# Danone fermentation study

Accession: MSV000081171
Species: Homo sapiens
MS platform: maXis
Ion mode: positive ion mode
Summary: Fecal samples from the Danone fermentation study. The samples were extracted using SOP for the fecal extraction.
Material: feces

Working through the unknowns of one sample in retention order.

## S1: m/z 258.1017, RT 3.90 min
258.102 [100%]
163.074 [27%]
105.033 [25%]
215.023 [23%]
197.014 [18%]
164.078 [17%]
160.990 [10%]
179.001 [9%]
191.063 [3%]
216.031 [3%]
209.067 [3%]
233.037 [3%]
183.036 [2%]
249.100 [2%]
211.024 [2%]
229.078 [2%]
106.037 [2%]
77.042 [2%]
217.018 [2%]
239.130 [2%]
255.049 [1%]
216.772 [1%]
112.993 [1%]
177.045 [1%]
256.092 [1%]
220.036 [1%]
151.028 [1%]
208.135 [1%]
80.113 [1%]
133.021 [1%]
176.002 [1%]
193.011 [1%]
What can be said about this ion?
Reads as calcium adduct ion (CaC10H20NO4+). Estimated probability 0.52.

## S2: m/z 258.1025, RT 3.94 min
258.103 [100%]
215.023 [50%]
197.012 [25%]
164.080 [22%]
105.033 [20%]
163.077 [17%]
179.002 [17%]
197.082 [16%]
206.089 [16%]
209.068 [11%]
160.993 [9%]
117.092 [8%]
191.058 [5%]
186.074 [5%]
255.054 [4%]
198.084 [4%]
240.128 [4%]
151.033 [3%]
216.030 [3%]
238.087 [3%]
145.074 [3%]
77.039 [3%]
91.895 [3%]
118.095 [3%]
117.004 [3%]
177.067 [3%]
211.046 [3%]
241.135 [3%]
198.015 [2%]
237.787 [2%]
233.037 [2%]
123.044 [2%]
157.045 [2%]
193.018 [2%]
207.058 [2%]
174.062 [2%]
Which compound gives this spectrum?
Low-mass fragments fit 117.092 C6H13O2+, 77.039 C6H5+.

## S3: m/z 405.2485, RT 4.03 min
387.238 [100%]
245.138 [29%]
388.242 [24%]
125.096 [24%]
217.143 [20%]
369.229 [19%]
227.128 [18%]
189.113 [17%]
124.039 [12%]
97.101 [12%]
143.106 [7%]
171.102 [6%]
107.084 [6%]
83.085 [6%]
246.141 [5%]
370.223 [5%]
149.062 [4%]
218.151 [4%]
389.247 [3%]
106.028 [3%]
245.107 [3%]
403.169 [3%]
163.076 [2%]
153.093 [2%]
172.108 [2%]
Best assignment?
Ion formula probably C20H37O8+.
Peak formulas, by exact mass: 387.238 C20H35O7+ loss of H2O; 369.229 C20H33O6+ loss of 2 H2O; 245.138 C12H21O5+; 227.128 C12H19O4+; 217.143 C11H21O4+; 189.113 C9H17O4+; 171.102 C9H15O3+; 125.096 C8H13O+; 97.101 C7H13+; 83.085 C6H11+

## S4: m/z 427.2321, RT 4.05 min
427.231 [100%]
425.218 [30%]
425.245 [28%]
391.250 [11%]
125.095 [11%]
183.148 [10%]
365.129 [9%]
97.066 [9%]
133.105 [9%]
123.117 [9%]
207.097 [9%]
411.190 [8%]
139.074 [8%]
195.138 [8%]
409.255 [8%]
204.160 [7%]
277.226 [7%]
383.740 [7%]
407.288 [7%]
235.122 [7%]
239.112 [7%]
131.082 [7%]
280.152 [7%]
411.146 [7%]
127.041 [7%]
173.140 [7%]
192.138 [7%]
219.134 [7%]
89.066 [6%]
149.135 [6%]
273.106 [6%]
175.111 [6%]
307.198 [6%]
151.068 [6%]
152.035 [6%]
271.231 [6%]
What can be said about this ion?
Composition C20H36NaO8+; not identified further. Another ion of the same compound would help confirm this.

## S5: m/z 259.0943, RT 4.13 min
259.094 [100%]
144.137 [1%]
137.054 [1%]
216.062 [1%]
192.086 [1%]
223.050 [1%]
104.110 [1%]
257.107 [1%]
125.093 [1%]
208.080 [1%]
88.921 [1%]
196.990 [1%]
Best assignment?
Ion formula probably C13H16NaO4+. A better scan would help confirm this.

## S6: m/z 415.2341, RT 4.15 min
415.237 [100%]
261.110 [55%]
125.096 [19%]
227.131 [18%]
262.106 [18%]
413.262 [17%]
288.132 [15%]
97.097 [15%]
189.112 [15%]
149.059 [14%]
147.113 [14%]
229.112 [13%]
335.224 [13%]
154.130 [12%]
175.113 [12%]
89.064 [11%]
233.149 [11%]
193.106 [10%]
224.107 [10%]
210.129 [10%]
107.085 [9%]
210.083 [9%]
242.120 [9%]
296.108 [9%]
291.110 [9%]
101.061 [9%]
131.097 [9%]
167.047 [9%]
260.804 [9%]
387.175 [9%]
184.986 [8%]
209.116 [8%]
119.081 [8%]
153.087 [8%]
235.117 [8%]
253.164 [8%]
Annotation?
Low-mass fragments fit 147.113 C6H15N2O2+, 125.096 C8H13O+, 119.081 C4H11N2O2+, 107.085 C8H11+. Tentative formulas, best first: C22H31N4O4+, score 0.11.

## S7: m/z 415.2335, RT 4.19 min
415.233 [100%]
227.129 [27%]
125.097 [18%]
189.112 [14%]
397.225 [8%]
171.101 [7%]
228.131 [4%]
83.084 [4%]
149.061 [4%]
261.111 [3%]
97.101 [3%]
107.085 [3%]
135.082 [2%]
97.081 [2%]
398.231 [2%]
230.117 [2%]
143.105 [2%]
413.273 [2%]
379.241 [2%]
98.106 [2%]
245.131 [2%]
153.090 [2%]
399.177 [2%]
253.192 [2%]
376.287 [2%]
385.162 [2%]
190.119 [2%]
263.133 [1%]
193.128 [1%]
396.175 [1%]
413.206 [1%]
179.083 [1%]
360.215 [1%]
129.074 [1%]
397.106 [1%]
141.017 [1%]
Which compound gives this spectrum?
Composition C21H35O8+; not identified further. Another ion of the same compound would help confirm this.

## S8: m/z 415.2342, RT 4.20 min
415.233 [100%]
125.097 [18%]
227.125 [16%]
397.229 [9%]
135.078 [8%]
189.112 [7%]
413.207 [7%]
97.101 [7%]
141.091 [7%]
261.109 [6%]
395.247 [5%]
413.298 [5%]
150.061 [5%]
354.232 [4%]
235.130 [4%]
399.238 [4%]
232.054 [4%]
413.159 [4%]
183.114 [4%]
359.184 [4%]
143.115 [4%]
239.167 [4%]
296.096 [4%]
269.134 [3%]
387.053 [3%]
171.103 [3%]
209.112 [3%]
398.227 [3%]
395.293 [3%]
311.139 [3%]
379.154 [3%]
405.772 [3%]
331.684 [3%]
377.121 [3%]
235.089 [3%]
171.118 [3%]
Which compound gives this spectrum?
Ion formula probably C21H35O8+. A better scan would help confirm this.

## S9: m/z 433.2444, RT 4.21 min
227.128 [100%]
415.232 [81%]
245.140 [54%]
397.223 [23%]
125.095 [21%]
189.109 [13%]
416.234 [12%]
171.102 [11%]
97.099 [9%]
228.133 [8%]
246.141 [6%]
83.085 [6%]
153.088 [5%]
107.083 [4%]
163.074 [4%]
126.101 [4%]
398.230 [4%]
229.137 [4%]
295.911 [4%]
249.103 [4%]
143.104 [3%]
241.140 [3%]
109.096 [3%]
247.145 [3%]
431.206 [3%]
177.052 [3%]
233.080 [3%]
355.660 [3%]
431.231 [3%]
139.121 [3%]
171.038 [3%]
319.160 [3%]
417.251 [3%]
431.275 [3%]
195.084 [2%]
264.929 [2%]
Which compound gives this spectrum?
Ion formula probably C21H37O9+.
Peak formulas, by exact mass: 415.232 C21H35O8+ loss of H2O; 397.223 C21H33O7+ loss of 2 H2O; 227.128 C12H19O4+; 171.102 C9H15O3+; 125.095 C8H13O+; 83.085 C6H11+

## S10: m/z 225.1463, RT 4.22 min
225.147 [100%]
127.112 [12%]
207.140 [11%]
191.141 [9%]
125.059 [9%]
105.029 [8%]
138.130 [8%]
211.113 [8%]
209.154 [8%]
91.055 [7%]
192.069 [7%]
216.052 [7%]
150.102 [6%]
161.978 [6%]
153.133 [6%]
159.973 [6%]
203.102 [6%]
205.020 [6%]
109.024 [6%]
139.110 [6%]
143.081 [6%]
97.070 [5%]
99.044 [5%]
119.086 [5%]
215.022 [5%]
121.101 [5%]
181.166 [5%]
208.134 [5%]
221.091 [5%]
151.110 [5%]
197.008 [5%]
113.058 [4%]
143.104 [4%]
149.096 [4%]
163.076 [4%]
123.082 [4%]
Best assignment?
Ion formula probably C11H22NaO3+.

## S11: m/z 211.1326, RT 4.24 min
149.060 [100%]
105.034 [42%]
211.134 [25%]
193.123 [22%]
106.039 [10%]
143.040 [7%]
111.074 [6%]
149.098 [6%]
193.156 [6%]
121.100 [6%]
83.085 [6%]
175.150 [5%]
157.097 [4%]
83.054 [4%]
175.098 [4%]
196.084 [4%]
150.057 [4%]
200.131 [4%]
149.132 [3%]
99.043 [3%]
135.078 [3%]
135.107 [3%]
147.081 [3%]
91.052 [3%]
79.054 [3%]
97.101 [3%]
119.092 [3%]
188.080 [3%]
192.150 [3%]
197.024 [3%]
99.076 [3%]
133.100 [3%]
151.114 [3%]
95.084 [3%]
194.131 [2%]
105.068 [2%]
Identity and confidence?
Ion C12H19O3+, likely [M+H]+ of C12H18O3; structure open. A better scan would help confirm this. Estimated probability 0.79.
Peak formulas, by exact mass: 211.134 precursor; 149.060 C9H9O2+ loss of C3H10O; 105.034 C7H5O+; 83.085 C6H11+

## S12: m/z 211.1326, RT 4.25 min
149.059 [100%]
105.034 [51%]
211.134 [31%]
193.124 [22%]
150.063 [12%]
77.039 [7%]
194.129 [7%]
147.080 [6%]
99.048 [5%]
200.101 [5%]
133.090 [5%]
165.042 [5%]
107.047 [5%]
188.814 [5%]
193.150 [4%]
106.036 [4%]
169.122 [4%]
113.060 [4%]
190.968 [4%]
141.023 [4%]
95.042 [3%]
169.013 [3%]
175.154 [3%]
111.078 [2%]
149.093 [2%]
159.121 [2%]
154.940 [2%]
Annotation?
Ion C12H19O3+, likely [M+H]+ of C12H18O3; structure open. A better scan would help confirm this. Estimated probability 0.79.
Peak formulas, by exact mass: 211.134 precursor; 149.059 C9H9O2+ loss of C3H10O; 147.080 C10H11O+ loss of C2H8O2; 105.034 C7H5O+; 77.039 C6H5+

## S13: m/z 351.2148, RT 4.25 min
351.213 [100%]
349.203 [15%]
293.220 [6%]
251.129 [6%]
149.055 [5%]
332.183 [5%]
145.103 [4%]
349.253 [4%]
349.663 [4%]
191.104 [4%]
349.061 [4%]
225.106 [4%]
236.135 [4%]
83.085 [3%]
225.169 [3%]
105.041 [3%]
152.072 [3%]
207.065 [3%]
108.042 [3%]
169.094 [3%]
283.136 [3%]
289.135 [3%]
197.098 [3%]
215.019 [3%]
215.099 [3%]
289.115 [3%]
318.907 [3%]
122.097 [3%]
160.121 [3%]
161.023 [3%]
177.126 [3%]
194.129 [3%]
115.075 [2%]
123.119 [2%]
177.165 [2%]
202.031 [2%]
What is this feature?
Low-mass fragments fit 122.097 C8H12N+, 83.085 C6H11+.

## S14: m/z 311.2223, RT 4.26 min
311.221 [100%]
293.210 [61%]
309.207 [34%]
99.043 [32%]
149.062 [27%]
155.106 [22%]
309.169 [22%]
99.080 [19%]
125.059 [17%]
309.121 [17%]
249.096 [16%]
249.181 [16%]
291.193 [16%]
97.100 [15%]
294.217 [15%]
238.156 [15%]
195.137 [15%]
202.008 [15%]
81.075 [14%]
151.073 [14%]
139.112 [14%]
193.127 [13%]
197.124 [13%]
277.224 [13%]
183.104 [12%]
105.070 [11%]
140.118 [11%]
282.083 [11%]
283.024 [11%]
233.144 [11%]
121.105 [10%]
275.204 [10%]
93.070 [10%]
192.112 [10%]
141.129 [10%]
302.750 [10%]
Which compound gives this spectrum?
Ion C18H31O4+, likely [M+H]+ of C18H30O4; structure open.

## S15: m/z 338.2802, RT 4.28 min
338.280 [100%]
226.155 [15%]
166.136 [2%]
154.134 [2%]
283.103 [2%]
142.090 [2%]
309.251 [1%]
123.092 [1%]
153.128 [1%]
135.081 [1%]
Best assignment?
Ion formula probably C19H36N3O2+. A better scan would help confirm this. Estimated probability 0.73.
Peak formulas, by exact mass: 338.280 precursor; 226.155 C11H20N3O2+; 154.134 C8H16N3+; 153.128 C10H17O+; 135.081 C9H11O+; 123.092 C7H11N2+

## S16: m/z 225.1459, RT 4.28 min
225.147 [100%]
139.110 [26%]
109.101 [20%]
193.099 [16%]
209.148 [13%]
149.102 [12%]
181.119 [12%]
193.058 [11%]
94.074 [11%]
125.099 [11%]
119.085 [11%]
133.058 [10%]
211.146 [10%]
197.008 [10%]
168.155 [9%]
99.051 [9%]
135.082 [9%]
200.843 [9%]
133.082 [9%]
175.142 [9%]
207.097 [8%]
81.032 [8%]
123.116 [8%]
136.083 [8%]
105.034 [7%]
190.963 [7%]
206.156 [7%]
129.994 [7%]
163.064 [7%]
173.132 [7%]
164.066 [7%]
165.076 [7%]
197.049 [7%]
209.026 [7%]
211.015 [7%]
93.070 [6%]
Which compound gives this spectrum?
Low-mass fragments fit 123.116 C9H15+.
